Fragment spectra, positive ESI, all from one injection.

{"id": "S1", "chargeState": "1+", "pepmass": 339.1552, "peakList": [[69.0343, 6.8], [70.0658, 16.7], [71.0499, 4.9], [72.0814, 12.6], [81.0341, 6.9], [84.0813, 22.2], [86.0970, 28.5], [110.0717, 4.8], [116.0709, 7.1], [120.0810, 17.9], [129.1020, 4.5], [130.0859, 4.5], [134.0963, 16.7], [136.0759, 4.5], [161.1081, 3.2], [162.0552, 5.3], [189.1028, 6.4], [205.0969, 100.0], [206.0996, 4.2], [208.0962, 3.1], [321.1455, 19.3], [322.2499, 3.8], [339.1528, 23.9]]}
Likely formula C16H22N2O6 ([M+H]+, ion C16H23N2O6+). (p = 0.80). RT = 169 s.
Possible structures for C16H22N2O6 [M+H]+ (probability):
  0.17 Cc1cc2c(cc1C)n(CC(O)C(O)C(O)CO)c(=O)c(=O)n2C (in silico)
  0.83 none of these
Fragment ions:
  m/z 339.1528 C16H23N2O6+ (precursor)
  m/z 321.1455 C16H21N2O5+ loss of H2O
  m/z 205.0969 C11H13N2O2+
  m/z 189.1028 C11H13N2O+
  m/z 162.0552 C9H8NO2+
  m/z 136.0759 C8H10NO+
  m/z 134.0963 C9H12N+
  m/z 130.0859 C6H12NO2+
  m/z 129.1020 C6H13N2O+
  m/z 120.0810 C8H10N+
  m/z 116.0709 C5H10NO2+
  m/z 86.0970 C5H12N+
  m/z 84.0813 C5H10N+
  m/z 81.0341 C5H5O+
  m/z 72.0814 C4H10N+
  m/z 71.0499 C4H7O+
  m/z 70.0658 C4H8N+
  m/z 69.0343 C4H5O+

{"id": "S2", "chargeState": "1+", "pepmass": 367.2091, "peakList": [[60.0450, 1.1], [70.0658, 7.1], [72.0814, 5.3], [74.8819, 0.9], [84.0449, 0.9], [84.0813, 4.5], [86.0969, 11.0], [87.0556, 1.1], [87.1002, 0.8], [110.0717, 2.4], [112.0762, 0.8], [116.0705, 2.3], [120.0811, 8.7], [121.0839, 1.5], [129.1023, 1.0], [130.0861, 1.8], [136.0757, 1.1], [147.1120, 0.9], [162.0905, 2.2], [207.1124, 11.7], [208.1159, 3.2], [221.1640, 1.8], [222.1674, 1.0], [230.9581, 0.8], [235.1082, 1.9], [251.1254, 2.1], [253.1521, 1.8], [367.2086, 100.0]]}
Low-mass fragments fit 120.0811 C8H10N+, 116.0705 C5H10NO2+, 112.0762 C6H10NO+, 87.0556 C3H7N2O+, 86.0969 C5H12N+, 84.0813 C5H10N+, 84.0449 C4H6NO+, 72.0814 C4H10N+, 70.0658 C4H8N+, 60.0450 C2H6NO+. Often a marker: 120.0811 (phenylalanine immonium), 86.0969 (leucine or isoleucine immonium), 84.0813 (lysine or pipecolate immonium); isomers are possible. No confident formula. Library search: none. RT = 177 s

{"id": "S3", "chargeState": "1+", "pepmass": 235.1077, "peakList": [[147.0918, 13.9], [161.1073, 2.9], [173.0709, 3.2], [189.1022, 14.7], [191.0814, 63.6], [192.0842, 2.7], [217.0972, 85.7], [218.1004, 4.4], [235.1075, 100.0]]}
Tentatively 4-(2-hydroxyethyl)-6,7-dimethyl-1H-quinoxaline-2,3-dione, Cc1cc2[nH]c(=O)c(=O)n(CCO)c2cc1C (C12H14N2O3, [M+H]+). (p = 0.56). RT = 171 s.
Possible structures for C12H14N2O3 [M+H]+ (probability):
  0.56 4-(2-hydroxyethyl)-6,7-dimethyl-1H-quinoxaline-2,3-dione, Cc1cc2[nH]c(=O)c(=O)n(CCO)c2cc1C
  0.44 none of these
Fragment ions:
  m/z 235.1075 C12H15N2O3+ (precursor)
  m/z 217.0972 C12H13N2O2+ loss of H2O
  m/z 191.0814 C10H11N2O2+ loss of C2H4O
  m/z 189.1022 C11H13N2O+ loss of CH2O2
  m/z 147.0918 C9H11N2+ loss of C3H4O3

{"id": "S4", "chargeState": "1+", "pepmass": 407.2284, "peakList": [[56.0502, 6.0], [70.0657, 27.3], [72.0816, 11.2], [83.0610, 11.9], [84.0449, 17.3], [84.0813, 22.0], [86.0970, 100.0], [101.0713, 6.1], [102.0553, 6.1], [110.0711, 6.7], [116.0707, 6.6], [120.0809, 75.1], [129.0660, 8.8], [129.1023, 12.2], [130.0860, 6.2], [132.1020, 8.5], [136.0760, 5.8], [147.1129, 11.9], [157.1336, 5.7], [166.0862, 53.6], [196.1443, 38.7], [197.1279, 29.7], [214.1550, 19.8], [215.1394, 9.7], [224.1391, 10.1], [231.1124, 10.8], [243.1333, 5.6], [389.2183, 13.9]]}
Tentatively Gln-Leu-Phe, CC(C)CC(NC(=O)C(N)CCC(N)=O)C(=O)NC(Cc1ccccc1)C(=O)O or a related isomer (C20H30N4O5, [M+H]+). Likely class: Polypeptides. (p = 0.52). RT = 175 s.
Possible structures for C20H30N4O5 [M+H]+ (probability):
  0.21 Gln-Leu-Phe, CC(C)CC(NC(=O)C(N)CCC(N)=O)C(=O)NC(Cc1ccccc1)C(=O)O
  0.07 Gln-Ile-Phe, CCC(C)C(NC(=O)C(N)CCC(N)=O)C(=O)NC(Cc1ccccc1)C(=O)O
  0.72 none of these
Fragment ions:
  m/z 389.2183 C20H29N4O4+ loss of H2O
  m/z 243.1333 C11H19N2O4+
  m/z 231.1124 C13H15N2O2+
  m/z 224.1391 C11H18N3O2+
  m/z 215.1394 C10H19N2O3+
  m/z 214.1550 C10H20N3O2+
  m/z 197.1279 C10H17N2O2+
  m/z 196.1443 C10H18N3O+
  m/z 166.0862 C9H12NO2+
  m/z 157.1336 C8H17N2O+
  m/z 147.1129 C6H15N2O2+
  m/z 136.0760 C8H10NO+
  m/z 132.1020 C6H14NO2+
  m/z 130.0860 C6H12NO2+
  m/z 129.1023 C6H13N2O+
  m/z 129.0660 C5H9N2O2+
  m/z 120.0809 C8H10N+
  m/z 116.0707 C5H10NO2+
  m/z 110.0711 C5H8N3+
  m/z 102.0553 C4H8NO2+
  m/z 101.0713 C4H9N2O+
  m/z 86.0970 C5H12N+
  m/z 84.0813 C5H10N+
  m/z 84.0449 C4H6NO+
  m/z 83.0610 C4H7N2+
  m/z 72.0816 C4H10N+
  m/z 70.0657 C4H8N+
  m/z 56.0502 C3H6N+

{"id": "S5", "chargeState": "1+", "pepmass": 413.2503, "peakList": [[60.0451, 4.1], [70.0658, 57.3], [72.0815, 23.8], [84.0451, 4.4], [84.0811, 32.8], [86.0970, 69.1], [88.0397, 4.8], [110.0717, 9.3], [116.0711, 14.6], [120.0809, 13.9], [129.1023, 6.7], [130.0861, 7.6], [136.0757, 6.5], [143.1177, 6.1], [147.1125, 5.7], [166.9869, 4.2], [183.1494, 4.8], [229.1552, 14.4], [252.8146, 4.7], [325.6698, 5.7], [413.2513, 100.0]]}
Low-mass fragments fit 147.1125 C6H15N2O2+, 129.1023 C6H13N2O+, 120.0809 C8H10N+, 116.0711 C5H10NO2+, 88.0397 C3H6NO2+, 86.0970 C5H12N+, 84.0811 C5H10N+, 84.0451 C4H6NO+, 72.0815 C4H10N+, 70.0658 C4H8N+, 60.0451 C2H6NO+. Often a marker: 120.0809 (phenylalanine immonium), 86.0970 (leucine or isoleucine immonium), 84.0811 (lysine or pipecolate immonium); isomers are possible. Tentative formulas, best first: C18H33N6O5+ (90% of fragment height). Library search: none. RT = 175 s

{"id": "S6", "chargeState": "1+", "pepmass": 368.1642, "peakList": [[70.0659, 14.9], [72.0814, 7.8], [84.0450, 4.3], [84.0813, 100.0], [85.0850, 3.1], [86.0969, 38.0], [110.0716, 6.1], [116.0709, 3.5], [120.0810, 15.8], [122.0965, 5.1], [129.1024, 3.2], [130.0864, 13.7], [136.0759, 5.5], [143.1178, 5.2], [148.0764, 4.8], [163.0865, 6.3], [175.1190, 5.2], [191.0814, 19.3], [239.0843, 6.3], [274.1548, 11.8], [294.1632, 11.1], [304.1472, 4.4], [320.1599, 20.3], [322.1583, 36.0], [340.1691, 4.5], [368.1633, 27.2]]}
Mass differences fit CH2O2 to 322.1583. Low-mass fragments fit 136.0759 C8H10NO+, 130.0864 C6H12NO2+, 122.0965 C8H12N+, 120.0810 C8H10N+, 86.0969 C5H12N+, 84.0813 C5H10N+, 72.0814 C4H10N+, 70.0659 C4H8N+. Often a marker: 120.0810 (phenylalanine immonium), 86.0969 (leucine or isoleucine immonium), 84.0813 (lysine or pipecolate immonium); isomers are possible. Tentative formulas, best first: C17H26N3O4S+ (97% of fragment height). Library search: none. RT = 169 s

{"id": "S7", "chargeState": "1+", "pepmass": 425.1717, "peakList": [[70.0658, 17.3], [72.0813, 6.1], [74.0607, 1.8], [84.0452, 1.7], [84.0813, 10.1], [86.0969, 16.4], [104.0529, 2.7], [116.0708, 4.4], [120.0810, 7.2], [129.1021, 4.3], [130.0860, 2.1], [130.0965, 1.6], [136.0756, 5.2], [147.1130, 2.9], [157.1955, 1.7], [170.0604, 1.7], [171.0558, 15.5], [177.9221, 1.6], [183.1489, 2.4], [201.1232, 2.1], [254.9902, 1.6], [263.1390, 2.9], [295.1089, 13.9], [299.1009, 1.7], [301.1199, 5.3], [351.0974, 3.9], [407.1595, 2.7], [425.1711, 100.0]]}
Low-mass fragments fit 157.1955 C11H25+, 147.1130 C6H15N2O2+, 120.0810 C8H10N+, 116.0708 C5H10NO2+, 86.0969 C5H12N+, 84.0813 C5H10N+, 84.0452 C4H6NO+, 74.0607 C3H8NO+, 72.0813 C4H10N+, 70.0658 C4H8N+. Often a marker: 120.0810 (phenylalanine immonium), 86.0969 (leucine or isoleucine immonium), 84.0813 (lysine or pipecolate immonium); isomers are possible. Tentative formulas, best first: C23H25N2O6+ (97% of fragment height). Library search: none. RT = 176 s

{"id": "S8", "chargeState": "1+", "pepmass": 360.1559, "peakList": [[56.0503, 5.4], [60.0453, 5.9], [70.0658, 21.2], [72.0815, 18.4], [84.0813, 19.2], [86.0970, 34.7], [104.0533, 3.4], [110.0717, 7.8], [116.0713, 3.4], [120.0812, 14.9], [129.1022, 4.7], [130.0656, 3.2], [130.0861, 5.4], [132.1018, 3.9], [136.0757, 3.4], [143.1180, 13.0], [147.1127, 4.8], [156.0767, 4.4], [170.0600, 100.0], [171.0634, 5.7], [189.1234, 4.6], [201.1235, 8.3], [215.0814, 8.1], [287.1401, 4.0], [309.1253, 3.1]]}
Best ion formula, uncertain: C18H22N3O5+. This spectrum alone may not be enough to confirm it. (p = 0.57). RT = 171 s.
Fragment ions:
  m/z 287.1401 C16H19N2O3+ loss of C2H3NO2
  m/z 215.0814 C12H11N2O2+
  m/z 201.1235 C9H17N2O3+
  m/z 189.1234 C8H17N2O3+
  m/z 170.0600 C11H8NO+
  m/z 156.0767 C6H10N3O2+
  m/z 147.1127 C6H15N2O2+
  m/z 143.1180 C7H15N2O+
  m/z 130.0861 C6H12NO2+
  m/z 129.1022 C6H13N2O+
  m/z 120.0812 C8H10N+
  m/z 110.0717 C5H8N3+
  m/z 86.0970 C5H12N+
  m/z 84.0813 C5H10N+
  m/z 72.0815 C4H10N+
  m/z 70.0658 C4H8N+
  m/z 60.0453 C2H6NO+
  m/z 56.0503 C3H6N+

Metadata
Source: Rattus norvegicus
Mass spectrometer: Q Exactive
Study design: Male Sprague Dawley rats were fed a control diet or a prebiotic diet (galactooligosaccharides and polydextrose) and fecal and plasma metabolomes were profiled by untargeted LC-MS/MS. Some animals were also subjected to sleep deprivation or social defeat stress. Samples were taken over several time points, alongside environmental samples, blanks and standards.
Latitude and longitude as deposited: 42.06 N, 87.67 W
Extract: methanol-water methanol-water (1:1)
Time: time point 1
Method: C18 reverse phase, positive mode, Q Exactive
Treatment: prebiotic diet (GOS and polydextrose)
Strain: Sprague Dawley
Material: feces
Study: ONR Primary - Stool and Plasma
